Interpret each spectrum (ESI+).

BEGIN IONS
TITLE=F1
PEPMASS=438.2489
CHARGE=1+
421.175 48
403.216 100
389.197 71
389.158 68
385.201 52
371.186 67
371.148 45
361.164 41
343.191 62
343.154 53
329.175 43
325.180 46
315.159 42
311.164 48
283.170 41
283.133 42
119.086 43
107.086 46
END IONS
Likely formula C23H32O7 ([M+NH4]+, ion C23H36NO7+). Estimated probability 0.96. Retention time: 531 s.
Peak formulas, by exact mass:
  107.086 C8H11+
  119.086 C9H11+
  311.164 C20H23O3+
  325.180 C21H25O3+
  329.175 C20H25O4+
  343.154 C20H23O5+ (loss of C3H13NO2)
  343.191 C21H27O4+ (loss of C2H9NO3)
  361.164 C20H25O6+ (loss of C3H11NO)
  371.186 C22H27O5+ (loss of CH9NO2)
  385.201 C23H29O5+ (loss of 2 H2O + NH3)
  389.197 C22H29O6+ (loss of CH7NO)

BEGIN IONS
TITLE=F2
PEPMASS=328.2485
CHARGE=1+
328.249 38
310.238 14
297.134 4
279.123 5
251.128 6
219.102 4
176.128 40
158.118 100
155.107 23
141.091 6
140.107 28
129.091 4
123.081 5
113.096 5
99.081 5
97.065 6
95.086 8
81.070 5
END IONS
Likely CC(C)CC1NC(=O)CCCCCCCC(C)OC(=O)CC1O or a close isomer (C18H33NO4, [M+H]+). Estimated probability 0.77. Retention time: 531 s.
Peak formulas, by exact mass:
  81.070 C6H9+
  95.086 C7H11+
  97.065 C6H9O+
  99.081 C6H11O+
  113.096 C7H13O+
  123.081 C8H11O+
  129.091 C7H13O2+
  140.107 C8H14NO+
  141.091 C8H13O2+
  155.107 C9H15O2+
  158.118 C8H16NO2+
  176.128 C8H18NO3+
  310.238 C18H32NO3+ (loss of H2O)
  328.249 C18H34NO4+ (precursor)

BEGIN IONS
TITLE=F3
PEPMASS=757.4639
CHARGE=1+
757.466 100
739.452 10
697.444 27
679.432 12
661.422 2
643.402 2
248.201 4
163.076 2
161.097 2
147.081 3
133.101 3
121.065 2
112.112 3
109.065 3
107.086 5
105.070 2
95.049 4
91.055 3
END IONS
Likely formula C42H64N2O10 ([M+H]+, ion C42H65N2O10+). Estimated probability 0.73. Retention time: 533 s.
Peak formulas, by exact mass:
  91.055 C7H7+
  95.049 C6H7O+
  105.070 C8H9+
  107.086 C8H11+
  109.065 C7H9O+
  112.112 C7H14N+
  121.065 C8H9O+
  133.101 C10H13+
  147.081 C10H11O+
  161.097 C11H13O+
  163.076 C10H11O2+
  248.201 C16H26NO+
  643.402 C41H55O6+
  661.422 C40H57N2O6+ (loss of C2H8O4)
  679.432 C40H59N2O7+ (loss of C2H6O3)
  697.444 C40H61N2O8+ (loss of C2H4O2)
  739.452 C42H63N2O9+ (loss of H2O)
  757.466 C42H65N2O10+ (precursor)

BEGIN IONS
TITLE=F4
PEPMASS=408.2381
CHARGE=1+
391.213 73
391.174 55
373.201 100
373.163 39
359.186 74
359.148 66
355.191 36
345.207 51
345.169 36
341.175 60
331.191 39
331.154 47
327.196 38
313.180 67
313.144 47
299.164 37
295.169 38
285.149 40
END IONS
[M+NH4]+ of C22H30O6; a weak lead is COc1c(C(C)C)c(O)c(O)c2c1C(OC)C1OC(=O)C23CCCC(C)(C)C13 or something close to it. Estimated probability 0.52. Retention time: 534 s.
Peak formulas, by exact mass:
  295.169 C20H23O2+
  299.164 C19H23O3+
  313.144 C19H21O4+ (loss of C3H13NO2)
  313.180 C20H25O3+ (loss of C2H9NO3)
  327.196 C21H27O3+ (loss of CH7NO3)
  331.154 C19H23O5+ (loss of C3H11NO)
  331.191 C20H27O4+ (loss of C2H7NO2)
  341.175 C21H25O4+ (loss of CH9NO2)
  345.169 C20H25O5+ (loss of C2H9NO)
  345.207 C21H29O4+ (loss of CH5NO2)
  355.191 C22H27O4+ (loss of 2 H2O + NH3)
  359.186 C21H27O5+ (loss of CH7NO)
  373.201 C22H29O5+ (loss of H2O + NH3)
  391.213 C22H31O6+ (loss of NH3)

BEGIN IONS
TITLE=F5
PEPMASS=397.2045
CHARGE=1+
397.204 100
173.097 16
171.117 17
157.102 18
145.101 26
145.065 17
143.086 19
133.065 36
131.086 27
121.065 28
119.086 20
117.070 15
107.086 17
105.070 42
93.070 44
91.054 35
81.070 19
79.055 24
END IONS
Formula candidates: C21H33O5S+, score 0.71; C24H30ClN2O+, score 0.20. Top candidate: [M+H]+ of C21H32O5S. Assuming C21H33O5S+: fragment formulas: 173.097 C12H13O+, 171.117 C13H15+, 157.102 C12H13+, 145.101 C11H13+, 145.065 C10H9O+, 143.086 C11H11+, 133.065 C9H9O+, 131.086 C10H11+, 121.065 C8H9O+, 119.086 C9H11+, 117.070 C9H9+, 107.086 C8H11+, 105.070 C8H9+, 93.070 C7H9+, 91.054 C7H7+, 81.070 C6H9+, 79.055 C6H7+. Retention time: 535 s.

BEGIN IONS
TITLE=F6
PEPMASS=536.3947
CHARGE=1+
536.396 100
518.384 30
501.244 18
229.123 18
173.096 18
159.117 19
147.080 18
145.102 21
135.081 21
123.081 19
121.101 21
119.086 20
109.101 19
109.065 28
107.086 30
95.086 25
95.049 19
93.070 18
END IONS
Ion formula probably C31H54NO6+. Estimated probability 0.83. Retention time: 535 s.
Peak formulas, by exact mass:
  93.070 C7H9+
  95.049 C6H7O+
  95.086 C7H11+
  107.086 C8H11+
  109.065 C7H9O+
  109.101 C8H13+
  119.086 C9H11+
  121.101 C9H13+
  123.081 C8H11O+
  135.081 C9H11O+
  145.102 C11H13+
  147.080 C10H11O+
  159.117 C12H15+
  173.096 C12H13O+
  229.123 C15H17O2+
  518.384 C31H52NO5+ (loss of H2O)
  536.396 C31H54NO6+ (precursor)

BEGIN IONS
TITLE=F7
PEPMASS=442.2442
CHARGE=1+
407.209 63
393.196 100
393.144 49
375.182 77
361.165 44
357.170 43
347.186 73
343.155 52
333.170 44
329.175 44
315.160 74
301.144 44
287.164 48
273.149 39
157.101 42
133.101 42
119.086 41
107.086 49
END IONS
Likely formula C22H32O8 ([M+NH4]+, ion C22H36NO8+). Estimated probability 0.96. Retention time: 536 s.
Peak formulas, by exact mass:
  107.086 C8H11+
  119.086 C9H11+
  133.101 C10H13+
  157.101 C12H13+
  315.160 C19H23O4+
  329.175 C20H25O4+
  333.170 C19H25O5+
  343.155 C20H23O5+ (loss of C2H13NO3)
  347.186 C20H27O5+ (loss of C2H9NO3)
  357.170 C21H25O5+ (loss of CH11NO3)
  361.165 C20H25O6+ (loss of C2H11NO2)
  375.182 C21H27O6+ (loss of CH9NO2)

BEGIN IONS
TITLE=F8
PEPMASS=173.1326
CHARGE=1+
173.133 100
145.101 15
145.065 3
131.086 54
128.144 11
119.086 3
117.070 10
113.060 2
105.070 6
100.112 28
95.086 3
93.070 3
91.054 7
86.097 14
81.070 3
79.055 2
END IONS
Losses from the precursor: C2H4 to 145.101, C3H6 to 131.086, C4H8 to 117.070, C5H8 to 105.070. Small ions: 145.101 C11H13+, 131.086 C10H11+, 119.086 C9H11+, 117.070 C9H9+, 105.070 C8H9+, 95.086 C7H11+, 93.070 C7H9+, 91.054 C7H7+, 81.070 C6H9+. Retention time: 537 s.

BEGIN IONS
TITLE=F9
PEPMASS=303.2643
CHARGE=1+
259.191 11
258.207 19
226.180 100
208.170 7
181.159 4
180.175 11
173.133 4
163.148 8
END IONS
Ion formula probably C16H35N2O3+. Estimated probability 0.60. Retention time: 538 s.
Peak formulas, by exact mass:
  163.148 C12H19+
  208.170 C13H22NO+ (loss of C3H13NO2)
  226.180 C13H24NO2+ (loss of C3H11NO)
  258.207 C14H28NO3+ (loss of C2H7N)

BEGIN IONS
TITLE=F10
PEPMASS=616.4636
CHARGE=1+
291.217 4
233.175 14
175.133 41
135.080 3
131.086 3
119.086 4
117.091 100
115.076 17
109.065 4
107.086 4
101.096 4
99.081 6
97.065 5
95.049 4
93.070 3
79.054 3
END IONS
Likely PPG (10), CC(O)COC(C)COC(C)COC(C)COC(C)COC(C)COC(C)COC(C)COC(C)COC(C)CO or a close isomer (C30H62O11, [M+NH4]+). Likely class: Organooxygen compounds. Estimated probability 0.86. Retention time: 539 s.
Peak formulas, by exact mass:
  95.049 C6H7O+
  97.065 C6H9O+
  99.081 C6H11O+
  107.086 C8H11+
  115.076 C6H11O2+
  117.091 C6H13O2+
  175.133 C9H19O3+
  233.175 C12H25O4+
  291.217 C15H31O5+
Structure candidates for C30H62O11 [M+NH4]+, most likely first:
  PPG (10), CC(O)COC(C)COC(C)COC(C)COC(C)COC(C)COC(C)COC(C)COC(C)COC(C)CO 0.22
  something else 0.78

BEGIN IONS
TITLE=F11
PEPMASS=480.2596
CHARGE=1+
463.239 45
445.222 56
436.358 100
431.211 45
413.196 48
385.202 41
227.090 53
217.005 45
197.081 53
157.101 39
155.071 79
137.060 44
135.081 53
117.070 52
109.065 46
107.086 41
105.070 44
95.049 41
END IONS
Ion formula probably C25H38NO8+. Estimated probability 0.81. Retention time: 539 s.
Peak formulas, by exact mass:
  95.049 C6H7O+
  105.070 C8H9+
  107.086 C8H11+
  109.065 C7H9O+
  117.070 C9H9+
  135.081 C9H11O+
  137.060 C8H9O2+
  155.071 C8H11O3+
  157.101 C12H13+
  197.081 C10H13O4+
  385.202 C23H29O5+ (loss of C2H9NO3)
  413.196 C24H29O6+ (loss of CH9NO2)
  445.222 C25H33O7+ (loss of H2O + NH3)

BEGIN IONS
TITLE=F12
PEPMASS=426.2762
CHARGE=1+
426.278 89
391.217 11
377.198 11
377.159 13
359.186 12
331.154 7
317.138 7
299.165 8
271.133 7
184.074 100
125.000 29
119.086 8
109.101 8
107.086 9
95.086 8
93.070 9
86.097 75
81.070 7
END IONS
Small ions: 119.086 C9H11+, 109.101 C8H13+, 107.086 C8H11+, 95.086 C7H11+, 93.070 C7H9+, 86.097 C5H12N+, 81.070 C6H9+. Retention time: 540 s.

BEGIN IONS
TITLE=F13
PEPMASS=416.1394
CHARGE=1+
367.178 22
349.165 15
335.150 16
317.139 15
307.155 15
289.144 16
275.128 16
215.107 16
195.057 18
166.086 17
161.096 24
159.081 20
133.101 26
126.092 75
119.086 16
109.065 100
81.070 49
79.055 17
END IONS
Ion formula probably C20H28Cl2NO4+. This ion alone may not settle the call. Estimated probability 0.61. Retention time: 541 s.
Peak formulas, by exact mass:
  79.055 C6H7+
  81.070 C6H9+
  109.065 C7H9O+
  119.086 C9H11+
  126.092 C7H12NO+
  133.101 C10H13+
  159.081 C11H11O+
  161.096 C11H13O+
  166.086 C9H12NO2+
  195.057 C11H12ClO+
  215.107 C14H15O2+
  275.128 C16H19O4+
  289.144 C17H21O4+
  317.139 C15H24ClNO4+•

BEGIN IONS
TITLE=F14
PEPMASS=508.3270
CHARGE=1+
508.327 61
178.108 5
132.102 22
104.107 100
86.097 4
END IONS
Likely CCC=CCC=CCC=CCC=CCC=CCC(=O)OCC(O)COC(OCC[N+](C)(C)C)C(=O)[O-] or a close isomer (C28H45NO7, [M+H]+). Estimated probability 0.71. Retention time: 543 s.
Peak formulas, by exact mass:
  86.097 C5H12N+
  104.107 C5H14NO+
  132.102 C6H14NO2+
  178.108 C7H16NO4+
  508.327 C28H46NO7+ (precursor)
Structure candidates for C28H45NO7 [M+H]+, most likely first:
  CCC=CCC=CCC=CCC=CCC=CCC(=O)OCC(O)COC(OCC[N+](C)(C)C)C(=O)[O-] 0.71
  something else 0.29

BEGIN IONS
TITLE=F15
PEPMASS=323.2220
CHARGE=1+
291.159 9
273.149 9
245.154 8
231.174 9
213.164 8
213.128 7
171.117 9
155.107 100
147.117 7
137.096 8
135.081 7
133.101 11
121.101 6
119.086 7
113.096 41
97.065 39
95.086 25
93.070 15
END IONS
Ion formula probably C19H31O4+. Estimated probability 0.80. Retention time: 548 s.
Peak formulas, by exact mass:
  93.070 C7H9+
  95.086 C7H11+
  97.065 C6H9O+
  113.096 C7H13O+
  119.086 C9H11+
  121.101 C9H13+
  133.101 C10H13+
  135.081 C9H11O+
  137.096 C9H13O+
  147.117 C11H15+
  155.107 C9H15O2+
  171.117 C13H15+
  213.164 C16H21+
  231.174 C16H23O+ (loss of C3H8O3)
  245.154 C16H21O2+ (loss of C3H10O2)

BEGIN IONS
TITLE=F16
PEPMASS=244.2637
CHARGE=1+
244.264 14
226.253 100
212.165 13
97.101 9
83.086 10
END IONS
Tentatively the lipid SPB 15:0;O (C15H33NO, [M+H]+). Estimated probability 0.59. Retention time: 549 s.
Peak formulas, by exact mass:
  83.086 C6H11+
  97.101 C7H13+
  226.253 C15H32N+ (loss of H2O)
  244.264 C15H34NO+ (precursor)

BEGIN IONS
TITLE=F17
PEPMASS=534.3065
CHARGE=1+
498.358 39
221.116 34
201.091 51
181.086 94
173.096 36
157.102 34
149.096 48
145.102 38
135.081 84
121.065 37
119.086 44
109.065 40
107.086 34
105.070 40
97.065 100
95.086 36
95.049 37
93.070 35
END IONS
Likely formula C29H40O8 ([M+NH4]+, ion C29H44NO8+). Estimated probability 0.83. Retention time: 549 s.
Peak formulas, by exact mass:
  93.070 C7H9+
  95.049 C6H7O+
  95.086 C7H11+
  97.065 C6H9O+
  105.070 C8H9+
  107.086 C8H11+
  109.065 C7H9O+
  119.086 C9H11+
  121.065 C8H9O+
  135.081 C9H11O+
  145.102 C11H13+
  149.096 C10H13O+
  157.102 C12H13+
  173.096 C12H13O+
  181.086 C10H13O3+
  201.091 C13H13O2+

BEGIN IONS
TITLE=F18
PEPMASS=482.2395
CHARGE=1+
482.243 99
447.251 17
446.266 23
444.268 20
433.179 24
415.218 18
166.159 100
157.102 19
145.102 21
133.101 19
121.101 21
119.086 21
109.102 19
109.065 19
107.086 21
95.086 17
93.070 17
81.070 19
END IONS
Small ions: 166.159 C11H20N+, 157.102 C12H13+, 145.102 C11H13+, 133.101 C10H13+, 121.101 C9H13+, 119.086 C9H11+, 109.102 C8H13+, 109.065 C7H9O+, 107.086 C8H11+, 95.086 C7H11+, 93.070 C7H9+, 81.070 C6H9+. Retention time: 551 s.

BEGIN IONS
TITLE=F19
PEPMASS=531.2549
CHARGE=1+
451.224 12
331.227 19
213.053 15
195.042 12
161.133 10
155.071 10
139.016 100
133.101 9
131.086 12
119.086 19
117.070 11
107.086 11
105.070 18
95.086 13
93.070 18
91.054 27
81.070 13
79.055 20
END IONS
Small ions: 161.133 C12H17+, 155.071 C8H11O3+, 133.101 C10H13+, 131.086 C10H11+, 119.086 C9H11+, 117.070 C9H9+, 107.086 C8H11+, 105.070 C8H9+, 95.086 C7H11+, 93.070 C7H9+, 91.054 C7H7+, 81.070 C6H9+, 79.055 C6H7+. Commonly read as 91.054 (benzyl or tropylium), though other structures fit. Retention time: 551 s.

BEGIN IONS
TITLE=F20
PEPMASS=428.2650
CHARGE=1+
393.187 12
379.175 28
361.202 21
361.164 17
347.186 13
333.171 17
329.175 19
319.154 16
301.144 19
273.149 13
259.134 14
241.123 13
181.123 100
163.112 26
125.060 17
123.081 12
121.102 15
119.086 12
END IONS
Likely formula C22H34O7 ([M+NH4]+, ion C22H38NO7+). Estimated probability 0.89. Retention time: 552 s.
Peak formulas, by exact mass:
  119.086 C9H11+
  121.102 C9H13+
  123.081 C8H11O+
  125.060 C7H9O2+
  163.112 C11H15O+
  181.123 C11H17O2+
  329.175 C20H25O4+ (loss of C2H13NO3)
  333.171 C19H25O5+ (loss of C3H13NO2)
  347.186 C20H27O5+ (loss of C2H11NO2)
  361.202 C21H29O5+ (loss of CH9NO2)

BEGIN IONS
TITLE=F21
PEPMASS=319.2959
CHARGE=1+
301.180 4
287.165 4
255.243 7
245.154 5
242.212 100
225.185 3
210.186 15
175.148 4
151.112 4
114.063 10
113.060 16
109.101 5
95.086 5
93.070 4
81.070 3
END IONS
Formula candidates: C17H39N2O3+, score 0.08. Small ions: 113.060 C6H9O2+, 95.086 C7H11+. Retention time: 554 s.

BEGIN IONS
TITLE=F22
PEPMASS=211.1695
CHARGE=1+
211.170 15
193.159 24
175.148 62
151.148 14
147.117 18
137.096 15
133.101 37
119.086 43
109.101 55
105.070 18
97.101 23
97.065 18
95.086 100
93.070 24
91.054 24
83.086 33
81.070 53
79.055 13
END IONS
Probably FA 13:1;O, C13H24O3, as [M+H-H2O]+. Estimated probability 0.72. Retention time: 554 s.
Peak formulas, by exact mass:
  79.055 C6H7+
  81.070 C6H9+
  83.086 C6H11+
  91.054 C7H7+
  93.070 C7H9+
  95.086 C7H11+
  97.065 C6H9O+
  97.101 C7H13+
  105.070 C8H9+
  109.101 C8H13+
  133.101 C10H13+ (loss of C3H10O2)
  137.096 C9H13O+ (loss of C4H10O)
  147.117 C11H15+ (loss of C2H8O2)
  151.148 C11H19+ (loss of C2H4O2)
  175.148 C13H19+ (loss of 2 H2O)
  193.159 C13H21O+ (loss of H2O)
  211.170 C13H23O2+ (precursor)

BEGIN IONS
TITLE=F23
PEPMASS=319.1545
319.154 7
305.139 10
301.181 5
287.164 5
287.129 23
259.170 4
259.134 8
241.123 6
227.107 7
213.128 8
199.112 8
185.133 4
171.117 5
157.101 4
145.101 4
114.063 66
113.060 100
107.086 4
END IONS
Ion formula probably C18H23O5+. Estimated probability 0.77. Retention time: 558 s.
Peak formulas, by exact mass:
  107.086 C8H11+
  113.060 C6H9O2+
  145.101 C11H13+
  157.101 C12H13+
  171.117 C13H15+
  199.112 C14H15O+
  213.128 C15H17O+
  227.107 C15H15O2+ (loss of C3H8O3)
  241.123 C16H17O2+ (loss of C2H6O3)
  259.134 C16H19O3+ (loss of C2H4O2)
  287.129 C17H19O4+ (loss of CH4O)
  305.139 C17H21O5+ (loss of CH2)
  319.154 C18H23O5+ (precursor)

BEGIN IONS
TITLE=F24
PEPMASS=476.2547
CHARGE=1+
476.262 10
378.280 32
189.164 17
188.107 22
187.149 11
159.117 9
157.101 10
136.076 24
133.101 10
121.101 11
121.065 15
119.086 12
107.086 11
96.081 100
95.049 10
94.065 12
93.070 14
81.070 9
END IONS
Small ions: 159.117 C12H15+, 157.101 C12H13+, 136.076 C8H10NO+, 133.101 C10H13+, 121.101 C9H13+, 121.065 C8H9O+, 119.086 C9H11+, 107.086 C8H11+, 96.081 C6H10N+, 95.049 C6H7O+, 94.065 C6H8N+, 93.070 C7H9+, 81.070 C6H9+. Commonly read as 136.076 (tyrosine immonium), though other structures fit. Retention time: 560 s.

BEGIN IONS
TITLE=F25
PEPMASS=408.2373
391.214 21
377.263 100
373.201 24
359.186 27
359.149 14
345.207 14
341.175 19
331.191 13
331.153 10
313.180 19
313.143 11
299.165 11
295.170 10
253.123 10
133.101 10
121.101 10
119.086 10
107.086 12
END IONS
Likely formula C22H30O6 ([M+NH4]+, ion C22H34NO6+). Estimated probability 0.94. Retention time: 561 s.
Peak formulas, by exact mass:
  107.086 C8H11+
  119.086 C9H11+
  121.101 C9H13+
  133.101 C10H13+
  295.170 C20H23O2+
  299.165 C19H23O3+
  313.143 C19H21O4+ (loss of C3H13NO2)
  313.180 C20H25O3+ (loss of C2H9NO3)
  331.153 C19H23O5+ (loss of C3H11NO)
  331.191 C20H27O4+ (loss of C2H7NO2)
  341.175 C21H25O4+ (loss of CH9NO2)
  345.207 C21H29O4+ (loss of CH5NO2)
  359.186 C21H27O5+ (loss of CH7NO)
  373.201 C22H29O5+ (loss of H2O + NH3)

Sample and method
Source given for the study: Ocean Environmental Samples
Instrument: Q Exactive
Method: Q Exactive
Dataset: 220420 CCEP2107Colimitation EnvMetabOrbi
